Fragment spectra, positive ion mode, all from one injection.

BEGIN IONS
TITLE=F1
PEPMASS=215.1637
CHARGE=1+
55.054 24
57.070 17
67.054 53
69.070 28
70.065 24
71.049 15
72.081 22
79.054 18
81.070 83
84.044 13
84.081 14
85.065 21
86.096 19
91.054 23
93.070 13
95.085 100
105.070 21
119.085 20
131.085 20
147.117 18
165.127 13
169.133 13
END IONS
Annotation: Small ions: 95.085 C7H11+, 85.065 C5H9O+, 81.070 C6H9+, 71.049 C4H7O+, 69.070 C5H9+, 67.054 C5H7+, 57.070 C4H9+, 55.054 C4H7+. No confident formula. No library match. Retention 0.1 min.

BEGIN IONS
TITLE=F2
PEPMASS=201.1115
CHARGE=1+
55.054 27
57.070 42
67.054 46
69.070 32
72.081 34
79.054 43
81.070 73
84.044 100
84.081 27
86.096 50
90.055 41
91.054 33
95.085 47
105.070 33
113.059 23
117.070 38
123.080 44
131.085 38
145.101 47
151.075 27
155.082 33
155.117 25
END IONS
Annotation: Mass differences fit C5H8O4 to 69.070, C6H10O4 to 55.054. Small ions: 155.082 C7H11N2O2+, 123.080 C8H11O+, 113.059 C6H9O2+, 95.085 C7H11+, 84.081 C5H10N+, 81.070 C6H9+, 79.054 C6H7+, 72.081 C4H10N+, 69.070 C5H9+, 67.054 C5H7+, 57.070 C4H9+, 55.054 C4H7+. Often a marker: 84.081 (lysine or pipecolate immonium); isomers are possible. No confident formula. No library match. Retention 0.2 min.

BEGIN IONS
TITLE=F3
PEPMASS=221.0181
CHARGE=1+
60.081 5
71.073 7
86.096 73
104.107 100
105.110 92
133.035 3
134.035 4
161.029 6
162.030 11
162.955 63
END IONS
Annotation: No confident formula. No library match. Retention 0.3 min.

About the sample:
Organism: Mus musculus
MS platform: Q Exactive
Time: 89 days
Method: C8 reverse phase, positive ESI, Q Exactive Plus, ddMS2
Stomach position: left
Material: stomach tissue
Health: Chagas disease (infected)
Dataset: Mice GIMap Stomach Positive
